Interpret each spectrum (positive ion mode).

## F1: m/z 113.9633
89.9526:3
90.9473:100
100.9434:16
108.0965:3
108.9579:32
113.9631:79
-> Likely iron adduct ion: FeC2H4NO+. A better scan would help confirm this. (p = 0.92). tR 13.0 min.

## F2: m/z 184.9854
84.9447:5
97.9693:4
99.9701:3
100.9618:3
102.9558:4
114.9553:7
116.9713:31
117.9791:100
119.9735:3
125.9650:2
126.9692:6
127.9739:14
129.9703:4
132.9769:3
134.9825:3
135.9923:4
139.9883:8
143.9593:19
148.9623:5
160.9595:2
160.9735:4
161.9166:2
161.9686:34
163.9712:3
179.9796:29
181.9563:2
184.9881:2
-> Reads as inorganic or metal-containing ion. (p = 0.80). tR 12.7 min.

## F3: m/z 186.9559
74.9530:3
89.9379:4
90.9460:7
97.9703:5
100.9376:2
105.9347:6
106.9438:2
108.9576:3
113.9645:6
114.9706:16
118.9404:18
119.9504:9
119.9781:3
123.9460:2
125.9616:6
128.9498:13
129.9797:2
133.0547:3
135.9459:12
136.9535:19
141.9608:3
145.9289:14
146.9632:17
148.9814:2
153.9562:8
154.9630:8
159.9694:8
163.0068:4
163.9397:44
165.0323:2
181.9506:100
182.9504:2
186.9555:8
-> Reads as inorganic or metal-containing ion. (p = 0.80). tR 12.9 min.

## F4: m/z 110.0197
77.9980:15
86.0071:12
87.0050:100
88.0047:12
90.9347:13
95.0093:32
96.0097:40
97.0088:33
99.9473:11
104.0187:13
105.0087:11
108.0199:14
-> Likely magnesium adduct ion: MgC2H7O2Na+. A better scan would help confirm this. (p = 0.80). tR 13.0 min.

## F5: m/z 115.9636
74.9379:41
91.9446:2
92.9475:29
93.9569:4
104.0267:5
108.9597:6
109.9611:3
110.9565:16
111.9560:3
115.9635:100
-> Reads as inorganic or metal-containing ion. (p = 0.80). tR 12.6 min.

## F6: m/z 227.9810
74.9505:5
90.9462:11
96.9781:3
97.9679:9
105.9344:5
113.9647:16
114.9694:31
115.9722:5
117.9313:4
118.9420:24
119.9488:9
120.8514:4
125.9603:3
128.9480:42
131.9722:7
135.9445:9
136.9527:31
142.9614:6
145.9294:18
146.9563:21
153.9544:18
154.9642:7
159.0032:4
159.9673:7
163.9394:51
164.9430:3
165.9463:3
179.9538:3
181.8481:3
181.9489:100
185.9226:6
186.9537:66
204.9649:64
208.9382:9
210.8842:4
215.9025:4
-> Reads as inorganic or metal-containing ion. (p = 0.80). tR 13.0 min.

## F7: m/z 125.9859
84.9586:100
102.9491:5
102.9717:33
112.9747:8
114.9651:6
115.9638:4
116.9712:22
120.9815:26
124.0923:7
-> Reads as inorganic or metal-containing ion. (p = 0.80). tR 12.8 min.

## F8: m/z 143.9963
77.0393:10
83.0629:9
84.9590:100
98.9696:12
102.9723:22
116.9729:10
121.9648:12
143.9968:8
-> Reads as inorganic or metal-containing ion. (p = 0.80). tR 12.8 min.

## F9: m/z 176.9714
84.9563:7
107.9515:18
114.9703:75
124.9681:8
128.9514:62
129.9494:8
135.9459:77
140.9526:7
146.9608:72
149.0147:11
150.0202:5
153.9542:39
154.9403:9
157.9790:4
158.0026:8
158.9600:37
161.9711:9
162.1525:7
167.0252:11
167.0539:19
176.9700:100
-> Reads as inorganic or metal-containing ion. (p = 0.80). tR 12.9 min.

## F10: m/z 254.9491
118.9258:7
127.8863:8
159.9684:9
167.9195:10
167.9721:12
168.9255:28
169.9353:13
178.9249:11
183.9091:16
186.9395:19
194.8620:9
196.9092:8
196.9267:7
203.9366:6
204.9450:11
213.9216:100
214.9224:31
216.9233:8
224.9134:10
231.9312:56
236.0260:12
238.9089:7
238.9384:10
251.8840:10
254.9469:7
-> Reads as inorganic or metal-containing ion. (p = 0.80). tR 12.9 min.

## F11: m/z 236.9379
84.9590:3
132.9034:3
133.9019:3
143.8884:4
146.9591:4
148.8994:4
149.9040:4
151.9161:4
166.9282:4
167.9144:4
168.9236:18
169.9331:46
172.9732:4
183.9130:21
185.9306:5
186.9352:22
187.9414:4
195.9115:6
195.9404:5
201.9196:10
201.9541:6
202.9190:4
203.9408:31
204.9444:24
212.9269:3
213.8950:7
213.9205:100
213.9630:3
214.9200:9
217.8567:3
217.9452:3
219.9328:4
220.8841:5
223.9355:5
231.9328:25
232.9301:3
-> Reads as inorganic or metal-containing ion. (p = 0.80). tR 12.9 min.

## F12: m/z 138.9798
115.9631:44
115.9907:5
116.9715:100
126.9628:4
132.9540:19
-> Reads as inorganic or metal-containing ion. (p = 0.80). tR 12.7 min.

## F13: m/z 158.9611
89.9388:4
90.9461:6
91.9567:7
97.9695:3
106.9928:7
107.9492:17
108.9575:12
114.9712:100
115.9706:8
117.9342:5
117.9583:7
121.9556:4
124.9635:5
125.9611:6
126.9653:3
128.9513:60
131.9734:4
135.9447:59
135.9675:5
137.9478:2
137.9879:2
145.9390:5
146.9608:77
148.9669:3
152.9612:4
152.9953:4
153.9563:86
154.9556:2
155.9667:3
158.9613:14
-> Reads as inorganic or metal-containing ion. (p = 0.80). tR 12.9 min.

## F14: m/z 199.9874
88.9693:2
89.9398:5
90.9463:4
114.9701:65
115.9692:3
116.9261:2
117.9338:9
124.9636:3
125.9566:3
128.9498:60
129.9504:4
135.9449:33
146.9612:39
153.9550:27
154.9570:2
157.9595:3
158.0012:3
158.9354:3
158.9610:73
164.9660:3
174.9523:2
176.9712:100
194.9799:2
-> Reads as inorganic or metal-containing ion. (p = 0.80). tR 13.0 min.

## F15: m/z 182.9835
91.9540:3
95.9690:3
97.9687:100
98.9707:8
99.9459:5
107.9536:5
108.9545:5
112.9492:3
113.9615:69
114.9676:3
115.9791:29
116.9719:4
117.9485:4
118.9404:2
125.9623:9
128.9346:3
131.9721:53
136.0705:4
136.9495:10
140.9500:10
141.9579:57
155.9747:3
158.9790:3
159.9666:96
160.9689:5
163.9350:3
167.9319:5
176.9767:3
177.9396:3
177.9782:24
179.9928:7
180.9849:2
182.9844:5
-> Reads as inorganic or metal-containing ion. (p = 0.80). tR 13.0 min.

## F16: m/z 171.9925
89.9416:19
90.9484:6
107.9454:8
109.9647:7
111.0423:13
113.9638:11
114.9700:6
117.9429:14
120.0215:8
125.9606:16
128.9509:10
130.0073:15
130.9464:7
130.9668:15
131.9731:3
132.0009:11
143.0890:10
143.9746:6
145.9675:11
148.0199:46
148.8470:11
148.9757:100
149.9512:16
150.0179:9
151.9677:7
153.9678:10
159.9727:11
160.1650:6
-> Reads as inorganic or metal-containing ion. A better scan would help confirm this. (p = 0.78). tR 13.0 min.

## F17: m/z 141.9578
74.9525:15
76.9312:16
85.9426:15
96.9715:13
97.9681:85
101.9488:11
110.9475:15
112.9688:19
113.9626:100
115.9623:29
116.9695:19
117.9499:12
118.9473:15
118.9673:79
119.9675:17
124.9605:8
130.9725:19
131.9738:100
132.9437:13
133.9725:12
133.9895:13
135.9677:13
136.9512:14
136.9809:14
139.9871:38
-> Reads as inorganic or metal-containing ion. (p = 0.80). tR 12.6 min.

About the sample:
Sample origin: Homo sapiens
Instrument: maXis
Preparation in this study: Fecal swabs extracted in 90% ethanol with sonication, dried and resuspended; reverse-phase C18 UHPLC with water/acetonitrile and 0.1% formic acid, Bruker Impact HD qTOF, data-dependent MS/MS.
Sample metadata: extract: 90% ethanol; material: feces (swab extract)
Study: AMG 500 09202016
Keywords: Fecal, American Gut, Vegetarian, Carnivore
